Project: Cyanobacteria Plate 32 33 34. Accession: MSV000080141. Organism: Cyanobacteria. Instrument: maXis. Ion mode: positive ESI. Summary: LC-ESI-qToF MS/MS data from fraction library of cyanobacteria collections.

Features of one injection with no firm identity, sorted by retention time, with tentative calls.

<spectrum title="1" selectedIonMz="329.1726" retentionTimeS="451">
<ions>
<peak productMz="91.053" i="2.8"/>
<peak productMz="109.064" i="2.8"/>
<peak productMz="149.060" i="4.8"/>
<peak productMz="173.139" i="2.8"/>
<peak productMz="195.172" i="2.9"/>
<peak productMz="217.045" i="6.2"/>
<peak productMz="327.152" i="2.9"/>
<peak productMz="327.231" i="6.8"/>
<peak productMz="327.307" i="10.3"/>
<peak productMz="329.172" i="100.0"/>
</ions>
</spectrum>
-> Best ion formula, uncertain: C18H26NaO4+.

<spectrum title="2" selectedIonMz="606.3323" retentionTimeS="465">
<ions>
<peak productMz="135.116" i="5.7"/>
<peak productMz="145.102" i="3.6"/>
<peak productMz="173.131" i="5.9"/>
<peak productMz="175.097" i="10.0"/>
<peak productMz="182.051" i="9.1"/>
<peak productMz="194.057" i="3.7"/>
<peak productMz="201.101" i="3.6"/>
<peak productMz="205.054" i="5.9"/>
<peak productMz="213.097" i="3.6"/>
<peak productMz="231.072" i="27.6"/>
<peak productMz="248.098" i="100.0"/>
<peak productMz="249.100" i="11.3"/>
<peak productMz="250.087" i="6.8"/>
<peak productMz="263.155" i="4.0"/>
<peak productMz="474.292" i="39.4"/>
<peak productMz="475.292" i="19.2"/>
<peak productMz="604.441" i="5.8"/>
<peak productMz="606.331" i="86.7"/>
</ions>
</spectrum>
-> Neutral losses: C5H8O4 to 474.292. Small ions: 135.116 C10H15+. No formula scored well. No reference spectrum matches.

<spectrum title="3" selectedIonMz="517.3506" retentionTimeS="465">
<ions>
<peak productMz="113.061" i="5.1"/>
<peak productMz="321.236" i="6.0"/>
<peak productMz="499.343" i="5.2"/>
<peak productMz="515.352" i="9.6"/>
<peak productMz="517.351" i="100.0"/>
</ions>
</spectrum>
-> Ion formula C26H54KO7+; adduct and structure open. Another ion of the same compound would help confirm this.

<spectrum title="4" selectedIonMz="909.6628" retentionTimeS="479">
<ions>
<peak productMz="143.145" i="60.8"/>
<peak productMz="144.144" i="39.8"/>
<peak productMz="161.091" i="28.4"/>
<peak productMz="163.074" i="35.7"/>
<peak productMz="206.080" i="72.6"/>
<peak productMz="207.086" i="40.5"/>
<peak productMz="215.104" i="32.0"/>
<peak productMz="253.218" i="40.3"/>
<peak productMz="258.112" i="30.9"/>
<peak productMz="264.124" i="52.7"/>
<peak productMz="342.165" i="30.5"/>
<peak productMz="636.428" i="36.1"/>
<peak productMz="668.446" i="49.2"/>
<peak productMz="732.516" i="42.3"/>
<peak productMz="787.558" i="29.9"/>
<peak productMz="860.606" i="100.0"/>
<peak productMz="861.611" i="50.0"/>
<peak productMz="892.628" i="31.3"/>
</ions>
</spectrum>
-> Small ions: 161.091 C6H13N2O3+. No formula scored well. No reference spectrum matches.

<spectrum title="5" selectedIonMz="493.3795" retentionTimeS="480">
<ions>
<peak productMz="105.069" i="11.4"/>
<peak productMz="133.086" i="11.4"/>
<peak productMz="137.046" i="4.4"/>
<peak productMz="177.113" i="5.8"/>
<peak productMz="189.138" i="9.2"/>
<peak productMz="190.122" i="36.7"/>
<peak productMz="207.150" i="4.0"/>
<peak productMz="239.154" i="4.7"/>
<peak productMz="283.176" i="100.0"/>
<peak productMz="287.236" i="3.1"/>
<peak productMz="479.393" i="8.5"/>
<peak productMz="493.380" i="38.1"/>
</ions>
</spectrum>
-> Small ions: 133.086 C6H13O3+, 105.069 C8H9+. No formula scored well. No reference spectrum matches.

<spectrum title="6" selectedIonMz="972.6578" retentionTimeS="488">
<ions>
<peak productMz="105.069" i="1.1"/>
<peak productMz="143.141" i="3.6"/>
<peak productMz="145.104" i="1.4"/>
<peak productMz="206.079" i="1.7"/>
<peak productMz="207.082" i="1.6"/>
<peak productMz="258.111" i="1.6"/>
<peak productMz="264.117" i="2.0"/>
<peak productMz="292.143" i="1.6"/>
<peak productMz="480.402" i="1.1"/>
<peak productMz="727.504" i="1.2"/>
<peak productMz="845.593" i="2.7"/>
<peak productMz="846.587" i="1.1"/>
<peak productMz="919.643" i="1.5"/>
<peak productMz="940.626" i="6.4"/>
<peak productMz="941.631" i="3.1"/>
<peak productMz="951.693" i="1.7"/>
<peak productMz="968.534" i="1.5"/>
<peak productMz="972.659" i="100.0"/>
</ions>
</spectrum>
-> Neutral losses: CH4O to 940.626. Small ions: 105.069 C8H9+. No formula scored well. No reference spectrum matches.

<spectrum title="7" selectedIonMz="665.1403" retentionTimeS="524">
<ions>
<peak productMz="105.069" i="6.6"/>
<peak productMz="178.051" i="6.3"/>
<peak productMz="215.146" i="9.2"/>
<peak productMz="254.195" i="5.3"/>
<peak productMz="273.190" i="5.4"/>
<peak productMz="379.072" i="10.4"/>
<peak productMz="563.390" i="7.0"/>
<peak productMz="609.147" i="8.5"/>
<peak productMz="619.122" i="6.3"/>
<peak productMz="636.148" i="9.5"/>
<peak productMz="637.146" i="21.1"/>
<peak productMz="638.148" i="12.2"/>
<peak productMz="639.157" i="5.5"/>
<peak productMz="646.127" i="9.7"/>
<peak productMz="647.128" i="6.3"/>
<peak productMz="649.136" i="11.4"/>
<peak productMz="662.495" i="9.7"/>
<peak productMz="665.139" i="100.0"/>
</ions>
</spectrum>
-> Neutral losses: H2O to 647.128, CO to 637.146. No formula scored well. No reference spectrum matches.

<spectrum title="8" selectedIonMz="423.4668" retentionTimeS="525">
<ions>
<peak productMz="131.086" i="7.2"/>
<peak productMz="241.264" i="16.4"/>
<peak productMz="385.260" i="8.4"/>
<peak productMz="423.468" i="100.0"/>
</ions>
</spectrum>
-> Best ion formula, uncertain: C28H59N2+. Estimated probability 0.51.
Fragment ions: m/z 241.264 C15H33N2+; m/z 423.468 precursor

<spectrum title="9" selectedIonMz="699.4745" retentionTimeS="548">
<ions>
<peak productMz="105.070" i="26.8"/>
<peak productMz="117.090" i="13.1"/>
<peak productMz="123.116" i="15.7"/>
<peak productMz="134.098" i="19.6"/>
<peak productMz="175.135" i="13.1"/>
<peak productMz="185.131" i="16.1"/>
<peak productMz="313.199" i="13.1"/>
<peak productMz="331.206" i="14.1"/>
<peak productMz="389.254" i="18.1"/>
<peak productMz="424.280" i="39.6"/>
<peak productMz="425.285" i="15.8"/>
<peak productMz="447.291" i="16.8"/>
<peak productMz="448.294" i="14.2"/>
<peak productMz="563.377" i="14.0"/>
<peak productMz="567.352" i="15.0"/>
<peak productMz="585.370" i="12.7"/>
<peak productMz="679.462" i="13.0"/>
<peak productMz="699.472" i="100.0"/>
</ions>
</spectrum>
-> Small ions: 123.116 C9H15+, 105.070 C8H9+. No formula scored well. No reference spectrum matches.

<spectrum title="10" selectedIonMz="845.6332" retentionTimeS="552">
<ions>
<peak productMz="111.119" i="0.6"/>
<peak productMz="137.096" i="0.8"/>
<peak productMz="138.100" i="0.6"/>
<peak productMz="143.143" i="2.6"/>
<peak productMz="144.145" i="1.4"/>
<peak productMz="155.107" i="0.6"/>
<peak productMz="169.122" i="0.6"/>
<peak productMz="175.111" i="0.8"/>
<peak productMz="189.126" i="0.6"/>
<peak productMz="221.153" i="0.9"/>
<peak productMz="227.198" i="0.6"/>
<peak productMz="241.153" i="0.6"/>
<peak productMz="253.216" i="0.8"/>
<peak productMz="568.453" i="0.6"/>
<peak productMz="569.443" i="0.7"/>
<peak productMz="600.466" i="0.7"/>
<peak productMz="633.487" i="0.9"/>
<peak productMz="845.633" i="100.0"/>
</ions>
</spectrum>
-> Small ions: 155.107 C9H15O2+, 143.143 C9H19O+. No formula scored well. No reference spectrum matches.

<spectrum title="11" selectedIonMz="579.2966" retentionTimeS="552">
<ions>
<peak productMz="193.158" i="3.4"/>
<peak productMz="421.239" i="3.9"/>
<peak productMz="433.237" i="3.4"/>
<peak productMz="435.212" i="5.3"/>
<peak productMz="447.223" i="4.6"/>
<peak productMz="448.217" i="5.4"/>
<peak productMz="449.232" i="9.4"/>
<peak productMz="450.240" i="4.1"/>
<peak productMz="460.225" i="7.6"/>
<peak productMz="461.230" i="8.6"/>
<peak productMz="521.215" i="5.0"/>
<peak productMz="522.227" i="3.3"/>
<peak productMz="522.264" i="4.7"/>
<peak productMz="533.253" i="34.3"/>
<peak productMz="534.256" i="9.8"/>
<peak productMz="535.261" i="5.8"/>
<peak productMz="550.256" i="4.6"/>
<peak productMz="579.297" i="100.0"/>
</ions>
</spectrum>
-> Neutral losses: C2H6O to 533.253, C6H10O4 to 433.237. No formula scored well. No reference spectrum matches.

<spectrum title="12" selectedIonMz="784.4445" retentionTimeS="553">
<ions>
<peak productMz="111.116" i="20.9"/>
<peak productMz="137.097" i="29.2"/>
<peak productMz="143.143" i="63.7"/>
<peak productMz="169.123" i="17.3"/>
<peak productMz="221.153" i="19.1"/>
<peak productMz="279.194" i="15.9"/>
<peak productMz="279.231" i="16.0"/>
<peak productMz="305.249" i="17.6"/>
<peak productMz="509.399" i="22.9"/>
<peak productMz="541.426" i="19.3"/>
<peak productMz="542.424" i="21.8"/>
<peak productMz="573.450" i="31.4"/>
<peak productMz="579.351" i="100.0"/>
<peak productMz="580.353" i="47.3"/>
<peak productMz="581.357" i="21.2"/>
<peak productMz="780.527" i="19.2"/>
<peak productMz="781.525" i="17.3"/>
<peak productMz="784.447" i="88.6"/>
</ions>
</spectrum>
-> Small ions: 169.123 C10H17O2+, 137.097 C9H13O+, 111.116 C8H15+. No formula scored well. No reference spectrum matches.

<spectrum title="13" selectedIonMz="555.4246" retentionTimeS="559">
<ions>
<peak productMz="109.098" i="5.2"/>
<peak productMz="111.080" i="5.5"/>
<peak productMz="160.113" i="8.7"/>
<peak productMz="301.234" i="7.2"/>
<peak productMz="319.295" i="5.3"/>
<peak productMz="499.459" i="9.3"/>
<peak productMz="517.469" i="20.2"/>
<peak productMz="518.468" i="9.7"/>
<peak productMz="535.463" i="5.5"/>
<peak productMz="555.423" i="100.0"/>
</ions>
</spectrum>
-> Best ion formula, uncertain: C30H60NaO7+. Another ion of the same compound would help confirm this.

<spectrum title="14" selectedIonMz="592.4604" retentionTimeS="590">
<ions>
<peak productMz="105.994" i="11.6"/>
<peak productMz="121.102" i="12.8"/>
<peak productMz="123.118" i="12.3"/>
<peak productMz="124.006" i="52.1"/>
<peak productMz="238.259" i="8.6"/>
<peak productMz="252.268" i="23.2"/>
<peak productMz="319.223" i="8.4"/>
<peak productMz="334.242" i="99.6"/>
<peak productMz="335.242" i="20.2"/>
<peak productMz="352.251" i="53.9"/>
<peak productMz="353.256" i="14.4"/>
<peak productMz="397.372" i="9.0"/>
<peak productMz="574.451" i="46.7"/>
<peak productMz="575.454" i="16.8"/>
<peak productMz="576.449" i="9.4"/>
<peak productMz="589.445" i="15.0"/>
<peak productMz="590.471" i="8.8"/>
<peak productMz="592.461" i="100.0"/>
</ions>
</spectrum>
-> Best ion formula, uncertain: C32H66NO6S+. Class: Fatty Acyls. Estimated probability 0.84.
Fragment ions: m/z 121.102 C9H13+; m/z 124.006 C2H6NO3S+; m/z 252.268 C17H34N+; m/z 334.242 C17H36NO3S+; m/z 335.242 C17H35O6+; m/z 352.251 C17H38NO4S+; m/z 574.451 C32H64NO5S+ (H2O lost); m/z 592.461 precursor
Chance of each structure for C32H65NO6S [M+H]+: 20% CC(C)CCCCCCCCCCCC(O)C(CS(=O)(=O)O)NC(=O)C(O)CCCCCCCCCCC(C)C; 8% CCCCCCCCCCCCCCC(O)C(CS(=O)(=O)O)NC(=O)C(O)CCCCCCCCCCCCC; 72% something else

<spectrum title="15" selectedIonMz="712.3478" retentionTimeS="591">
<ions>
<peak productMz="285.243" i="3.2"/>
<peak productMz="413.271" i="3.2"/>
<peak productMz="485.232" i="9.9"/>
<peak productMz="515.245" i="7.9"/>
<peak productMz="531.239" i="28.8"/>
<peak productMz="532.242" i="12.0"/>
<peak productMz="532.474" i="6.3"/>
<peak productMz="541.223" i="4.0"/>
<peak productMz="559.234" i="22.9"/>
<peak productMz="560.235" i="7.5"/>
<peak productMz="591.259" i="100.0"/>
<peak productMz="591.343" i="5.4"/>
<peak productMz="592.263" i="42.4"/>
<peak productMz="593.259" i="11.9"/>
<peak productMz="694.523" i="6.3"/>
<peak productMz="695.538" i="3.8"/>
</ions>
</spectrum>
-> Formula candidates: C42H50NO9+ (score 0.10, explains 79%). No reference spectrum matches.
